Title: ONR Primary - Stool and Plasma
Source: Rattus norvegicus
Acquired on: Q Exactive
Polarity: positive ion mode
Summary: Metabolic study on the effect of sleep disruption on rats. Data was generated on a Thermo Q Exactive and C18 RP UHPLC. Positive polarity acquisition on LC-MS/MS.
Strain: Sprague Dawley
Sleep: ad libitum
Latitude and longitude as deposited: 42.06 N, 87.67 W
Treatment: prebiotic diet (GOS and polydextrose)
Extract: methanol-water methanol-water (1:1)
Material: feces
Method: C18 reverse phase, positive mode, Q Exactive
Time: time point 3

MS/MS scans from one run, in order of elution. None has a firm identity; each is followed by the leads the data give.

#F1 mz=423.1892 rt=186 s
53.9539 = 38, 58.0797 = 47, 109.1014 = 70 <C8H13+>, 174.1041 = 54 <C12H14O+•>, 301.1528 = 260 <C15H22N2NaO3+>, 423.1889 = 1000 <C22H28N2NaO5+ (precursor)>
Interpretation: Ion formula probably C22H28N2NaO5+. This ion alone may not settle the call. Estimated probability 0.72.

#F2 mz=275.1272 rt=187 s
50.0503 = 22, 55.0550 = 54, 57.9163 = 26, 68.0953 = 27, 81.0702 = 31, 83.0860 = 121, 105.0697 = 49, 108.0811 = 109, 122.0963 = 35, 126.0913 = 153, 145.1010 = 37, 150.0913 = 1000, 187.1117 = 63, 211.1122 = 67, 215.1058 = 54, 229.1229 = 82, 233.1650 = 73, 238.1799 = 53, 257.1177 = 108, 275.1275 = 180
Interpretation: Ion formula probably C16H19O4+. Much of the strong signal is not assigned to this ion.

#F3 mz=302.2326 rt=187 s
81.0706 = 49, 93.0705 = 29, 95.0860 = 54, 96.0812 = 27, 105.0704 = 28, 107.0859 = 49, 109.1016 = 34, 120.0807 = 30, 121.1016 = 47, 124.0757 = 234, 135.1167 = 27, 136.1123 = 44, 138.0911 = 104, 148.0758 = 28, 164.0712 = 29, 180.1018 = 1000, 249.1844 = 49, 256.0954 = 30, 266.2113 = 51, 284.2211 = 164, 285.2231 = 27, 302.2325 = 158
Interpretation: C16H32NO4+; most likely C16H31NO4 as [M+H]+. No structure assigned. Much of the strong signal is not assigned to this ion.

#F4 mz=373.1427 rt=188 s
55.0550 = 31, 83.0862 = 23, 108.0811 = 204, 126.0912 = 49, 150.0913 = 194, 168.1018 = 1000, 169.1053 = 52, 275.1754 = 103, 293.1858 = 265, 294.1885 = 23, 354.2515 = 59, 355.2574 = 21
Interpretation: Precursor loses SO3 to 293.1858. Candidate ion formulas, none certain: C16H25N2O6S+ (72% of fragment height). Top candidate: [M+H]+ of C16H24N2O6S. Under C16H25N2O6S+: assigned ions: 293.1858 C16H25N2O3+, 275.1754 C16H23N2O2+, 168.1018 C9H14NO2+, 150.0913 C9H12NO+, 126.0912 C7H12NO+, 108.0811 C7H10N+.

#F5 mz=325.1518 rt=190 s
146.0575 = 246 <C7H9NNaO+>, 164.0705 = 33, 182.0816 = 20, 184.0730 = 57 <C10H11NNaO+>, 202.0837 = 1000 <C10H13NNaO2+>, 203.0871 = 54, 281.1626 = 28, 325.1544 = 140 <C17H22N2NaO3+ (precursor)>
Interpretation: C17H22N2NaO3+; most likely C17H22N2O3 as [M+Na]+. No structure assigned. Estimated probability 0.72.

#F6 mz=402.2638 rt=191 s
71.0263 = 18, 86.0968 = 65 <C5H12N+>, 116.1071 = 60 <C6H14NO+>, 133.1332 = 77, 145.1003 = 21, 194.1590 = 20, 243.1489 = 50, 262.2143 = 27, 338.1003 = 26, 339.2332 = 23 <C23H31O2+ (loss of CH5NO2)>, 384.2531 = 91 <C24H34NO3+ (loss of H2O)>, 402.2632 = 1000 <C24H36NO4+ (precursor)>
Interpretation: Ion formula probably C24H36NO4+. Estimated probability 0.71.
Ranked candidates: Aspochalasin D, CC1=CC2C=C(C)C(C)C3C(CC(C)C)N=C(O)C23C(=O)C=CC(O)C(O)CC1 as [M+H]+ 0.18; Aspochalasin M, CC1=CC2C=C(C)C(C)C3C(CC(C)C)NC(=O)C23C(=O)CCC(O)C(=O)CC1 as [M+H]+ 0.11; Aspochalasin E, CC1=CC2C=C(C)C(C)C3C(CC(C)C)NC(=O)C23C(=O)CC(O)C(O)C(O)CC1 as [M+H-H2O]+ 0.09; not listed 0.62

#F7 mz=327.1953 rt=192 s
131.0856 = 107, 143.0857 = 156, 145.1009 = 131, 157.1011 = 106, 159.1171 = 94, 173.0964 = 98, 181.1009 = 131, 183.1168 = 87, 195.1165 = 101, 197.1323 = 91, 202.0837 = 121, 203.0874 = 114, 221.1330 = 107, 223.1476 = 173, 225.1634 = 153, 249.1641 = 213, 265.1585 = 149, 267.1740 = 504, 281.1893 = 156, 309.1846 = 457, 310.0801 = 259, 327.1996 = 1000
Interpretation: Precursor loses H2O to 309.1846, CH2O2 to 281.1893, C2H4O2 to 267.1740. Low-mass fragments fit 159.1171 C12H15+, 157.1011 C12H13+, 145.1009 C11H13+, 143.0857 C11H11+, 131.0856 C10H11+.

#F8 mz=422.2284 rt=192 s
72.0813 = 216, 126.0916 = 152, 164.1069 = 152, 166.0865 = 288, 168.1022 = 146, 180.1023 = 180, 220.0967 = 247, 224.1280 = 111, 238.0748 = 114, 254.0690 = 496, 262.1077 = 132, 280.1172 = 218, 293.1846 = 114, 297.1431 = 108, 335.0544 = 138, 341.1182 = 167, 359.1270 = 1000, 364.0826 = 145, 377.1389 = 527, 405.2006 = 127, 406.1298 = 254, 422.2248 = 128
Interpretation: Ion formula probably C21H32N3O6+. A better scan would help confirm this. Much of the strong signal is not assigned to this ion.

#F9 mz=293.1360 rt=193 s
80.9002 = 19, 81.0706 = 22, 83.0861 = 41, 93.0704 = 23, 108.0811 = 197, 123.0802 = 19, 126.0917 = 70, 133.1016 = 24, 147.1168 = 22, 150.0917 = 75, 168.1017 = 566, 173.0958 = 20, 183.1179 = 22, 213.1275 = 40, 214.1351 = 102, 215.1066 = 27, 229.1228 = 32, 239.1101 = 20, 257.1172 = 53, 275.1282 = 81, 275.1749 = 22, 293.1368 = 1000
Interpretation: Low-mass fragments fit 150.0917 C9H12NO+, 126.0917 C7H12NO+, 108.0811 C7H10N+, 83.0861 C6H11+.

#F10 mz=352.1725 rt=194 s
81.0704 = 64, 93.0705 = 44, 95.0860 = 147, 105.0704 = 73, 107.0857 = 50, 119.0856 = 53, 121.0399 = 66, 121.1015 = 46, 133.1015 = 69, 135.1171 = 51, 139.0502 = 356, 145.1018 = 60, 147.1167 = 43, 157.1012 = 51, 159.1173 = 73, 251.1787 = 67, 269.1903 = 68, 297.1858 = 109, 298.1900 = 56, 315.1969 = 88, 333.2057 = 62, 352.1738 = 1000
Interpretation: Low-mass fragments fit 159.1173 C12H15+, 157.1012 C12H13+, 147.1167 C11H15+, 145.1018 C11H13+, 139.0502 C6H7N2O2+, 135.1171 C10H15+, 133.1015 C10H13+, 121.1015 C9H13+, 119.0856 C9H11+, 107.0857 C8H11+, 105.0704 C8H9+, 95.0860 C7H11+, 93.0705 C7H9+, 81.0704 C6H9+.

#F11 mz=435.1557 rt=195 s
64.0333 = 35, 88.0393 = 47 <C3H6NO2+>, 95.0863 = 60 <C7H11+>, 97.1016 = 28 <C7H13+>, 119.0854 = 31 <C9H11+>, 121.1015 = 47 <C9H13+>, 195.1166 = 33, 196.8730 = 35, 224.0896 = 30 <C9H15NNaO4+>, 305.0917 = 53, 415.0418 = 34, 417.1451 = 61 <C19H26N2NaO5S+ (loss of H2O)>, 435.1553 = 1000 <C19H28N2NaO6S+ (precursor)>
Interpretation: Ion formula probably C19H28N2NaO6S+. Estimated probability 0.60.
Ranked candidates for C19H28N2O6S [M+Na]+: COCC(=O)Nc1nc2c(s1)CC1C(C)(CO)C(O)CCC1(C)C2CC(=O)O 0.10; not listed 0.90

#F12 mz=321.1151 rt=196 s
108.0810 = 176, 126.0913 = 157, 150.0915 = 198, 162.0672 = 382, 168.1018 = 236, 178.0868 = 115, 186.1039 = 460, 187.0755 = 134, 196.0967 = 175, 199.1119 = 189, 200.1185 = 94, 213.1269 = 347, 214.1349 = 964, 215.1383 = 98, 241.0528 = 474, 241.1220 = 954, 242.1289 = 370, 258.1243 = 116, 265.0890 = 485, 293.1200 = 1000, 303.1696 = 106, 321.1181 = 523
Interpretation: Precursor loses CO to 293.1200. Low-mass fragments fit 126.0913 C7H12NO+, 108.0810 C7H10N+.

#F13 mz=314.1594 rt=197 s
55.0550 = 134 <C4H7+>, 83.0861 = 350 <C6H11+>, 101.0237 = 27, 105.0704 = 22, 126.0914 = 1000 <C7H12NO+>, 127.0947 = 35, 145.1015 = 22, 194.1175 = 21, 196.1333 = 76 <C11H18NO2+>, 208.1333 = 25, 236.1280 = 172 <C13H18NO3+ (loss of C2H6O3)>, 250.1437 = 64 <C14H20NO3+ (loss of CH2O2 + H2O)>, 278.1384 = 103 <C15H20NO4+ (loss of 2 H2O)>, 295.2053 = 26, 296.1491 = 122 <C15H22NO5+ (loss of H2O)>, 314.1608 = 96 <C15H24NO6+ (precursor)>
Interpretation: The ion is C15H24NO6+. A better scan would help confirm this. Estimated probability 0.95.

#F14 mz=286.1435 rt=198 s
81.0707 = 45 <C6H9+>, 93.0706 = 51 <C7H9+>, 95.0859 = 53 <C7H11+>, 105.0699 = 59 <C8H9+>, 107.0495 = 228 <C7H7O+>, 107.0853 = 74 <C8H11+>, 121.0650 = 1000 <C8H9O+>, 131.0855 = 47 <C10H11+>, 138.0916 = 306 <C8H12NO+>, 145.1015 = 90 <C11H13+>, 157.1015 = 53 <C12H13+>, 159.1170 = 55 <C12H15+>, 161.0958 = 53 <C11H13O+>, 171.1171 = 53 <C13H15+>, 199.1477 = 60 <C15H19+ (loss of C2HNO3)>, 225.0911 = 86 <C15H13O2+ (loss of C2H7NO)>, 226.0931 = 53, 227.1426 = 46 <C16H19O+ (loss of CHNO2)>, 239.1801 = 84, 241.1949 = 54, 269.1883 = 70, 286.1445 = 138 <C17H20NO3+ (precursor)>
Interpretation: [M+H]+ of C17H19NO3; best candidate, uncertain: 3-(4-hydroxyphenyl)-N-[2-(4-hydroxyphenyl)ethyl]propanamide, O=C(CCc1ccc(O)cc1)NCCc1ccc(O)cc1. Class: Phenols. Estimated probability 0.68.
Ranked candidates for C17H19NO3 [M+H]+: 3-(4-hydroxyphenyl)-N-[2-(4-hydroxyphenyl)ethyl]propanamide, O=C(CCc1ccc(O)cc1)NCCc1ccc(O)cc1 0.68; not listed 0.32

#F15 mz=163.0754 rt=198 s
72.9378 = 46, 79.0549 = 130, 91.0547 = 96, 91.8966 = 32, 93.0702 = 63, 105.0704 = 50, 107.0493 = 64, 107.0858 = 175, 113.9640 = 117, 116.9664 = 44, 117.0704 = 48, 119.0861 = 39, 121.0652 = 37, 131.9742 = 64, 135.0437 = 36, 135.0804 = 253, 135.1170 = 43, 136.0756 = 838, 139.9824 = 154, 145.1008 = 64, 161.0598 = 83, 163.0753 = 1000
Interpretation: The ion is C10H11O2+.

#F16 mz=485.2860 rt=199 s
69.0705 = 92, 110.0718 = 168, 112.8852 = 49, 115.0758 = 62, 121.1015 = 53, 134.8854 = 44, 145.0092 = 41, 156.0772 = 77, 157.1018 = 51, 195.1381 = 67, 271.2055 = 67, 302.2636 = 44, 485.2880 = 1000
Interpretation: Low-mass fragments fit 157.1018 C12H13+, 156.0772 C6H10N3O2+, 121.1015 C9H13+, 115.0758 C6H11O2+, 110.0718 C5H8N3+, 69.0705 C5H9+.

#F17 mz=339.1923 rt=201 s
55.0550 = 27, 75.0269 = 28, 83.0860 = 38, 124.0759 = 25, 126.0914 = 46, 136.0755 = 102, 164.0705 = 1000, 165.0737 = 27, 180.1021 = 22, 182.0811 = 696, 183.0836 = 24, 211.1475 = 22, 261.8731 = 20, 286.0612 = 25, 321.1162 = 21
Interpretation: Ion formula probably C20H28NaO3+. This ion alone may not settle the call. Much of the strong signal is not assigned to this ion.

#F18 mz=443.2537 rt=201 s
81.0704 = 69 <C6H9+>, 84.0815 = 71 <C5H10N+>, 93.0703 = 78 <C7H9+>, 107.0496 = 141 <C7H7O+>, 107.0858 = 85 <C8H11+>, 109.1014 = 80 <C8H13+>, 110.8446 = 62, 119.0857 = 88 <C9H11+>, 120.8909 = 66, 126.0919 = 67 <C7H12NO+>, 130.1227 = 478 <C7H16NO+>, 149.0607 = 83 <C9H9O2+>, 150.0551 = 88 <C8H8NO2+>, 160.1239 = 73, 161.9567 = 71, 175.1131 = 67, 202.1385 = 73, 206.1173 = 1000 <C12H16NO2+>, 277.1907 = 213 <C16H25N2O2+>, 278.1740 = 133, 295.2025 = 268 <C16H27N2O3+>, 301.1555 = 122 <C17H21N2O3+>
Interpretation: C25H35N2O5+; most likely C25H34N2O5 as [M+H]+. No structure assigned. Estimated probability 0.77.
Ranked candidates for C25H34N2O5 [M+H]+: O=C(CCc1ccc(O)cc1)NCCCN(CCCCO)C(=O)CCc1ccc(O)cc1 (in silico) 0.18; not listed 0.82

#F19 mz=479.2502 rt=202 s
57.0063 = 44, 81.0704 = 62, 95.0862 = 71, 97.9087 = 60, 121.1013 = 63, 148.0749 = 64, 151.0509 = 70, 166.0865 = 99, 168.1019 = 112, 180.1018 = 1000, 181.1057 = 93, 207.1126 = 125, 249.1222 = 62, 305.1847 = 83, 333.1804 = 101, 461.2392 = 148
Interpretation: Low-mass fragments fit 166.0865 C9H12NO2+, 121.1013 C9H13+, 81.0704 C6H9+.

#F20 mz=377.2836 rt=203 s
67.0549 = 105 <C5H7+>, 81.0703 = 140 <C6H9+>, 83.0860 = 127 <C6H11+>, 95.0859 = 94 <C7H11+>, 107.0856 = 110 <C8H11+>, 109.1013 = 198 <C8H13+>, 126.0915 = 127, 143.0855 = 84 <C11H11+>, 145.1009 = 110 <C11H13+>, 155.0857 = 109 <C12H11+>, 157.1011 = 207 <C12H13+>, 169.1013 = 89 <C13H13+>, 171.1173 = 100 <C13H15+>, 183.1161 = 112 <C14H15+>, 195.1171 = 129 <C15H15+>, 209.1324 = 163 <C16H17+>, 223.1478 = 260 <C17H19+>, 249.1639 = 123 <C19H21+>, 250.1713 = 93 <C19H22+•>, 251.1795 = 280 <C19H23+>, 359.2728 = 92 <C27H35+ (loss of H2O)>, 377.2834 = 1000 <C27H37O+ (precursor)>
Interpretation: C27H37O+; most likely C27H40O3 as [M+H-2H2O]+. No structure assigned. Class: Steroids and steroid derivatives. Estimated probability 0.72.
Ranked candidates for C27H40O3 [M+H-2H2O]+: Calcipotriol, C=C1C(=CC=C2CCCC3(C)C2CCC3C(C)C=CC(O)C2CC2)CC(O)CC1O 0.37; CC(C=CC(O)C1CC1)C1CCC2C3=CC=C4CC(O)CC(O)C4(C)C3CCC21C 0.16; not listed 0.47

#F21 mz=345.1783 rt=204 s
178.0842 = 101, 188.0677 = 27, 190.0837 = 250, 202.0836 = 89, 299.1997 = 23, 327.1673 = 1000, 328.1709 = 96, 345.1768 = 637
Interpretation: Precursor loses H2O to 327.1673. Candidate ion formulas, none certain: C17H26N2NaO4+ (80% of fragment height).

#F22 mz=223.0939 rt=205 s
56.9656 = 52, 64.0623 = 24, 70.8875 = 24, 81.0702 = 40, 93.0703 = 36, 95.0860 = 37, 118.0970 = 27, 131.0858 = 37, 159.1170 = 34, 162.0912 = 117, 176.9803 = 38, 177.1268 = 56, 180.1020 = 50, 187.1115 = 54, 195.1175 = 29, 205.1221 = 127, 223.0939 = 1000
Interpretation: Ion formula probably C10H16NaO4+. This ion alone may not settle the call.
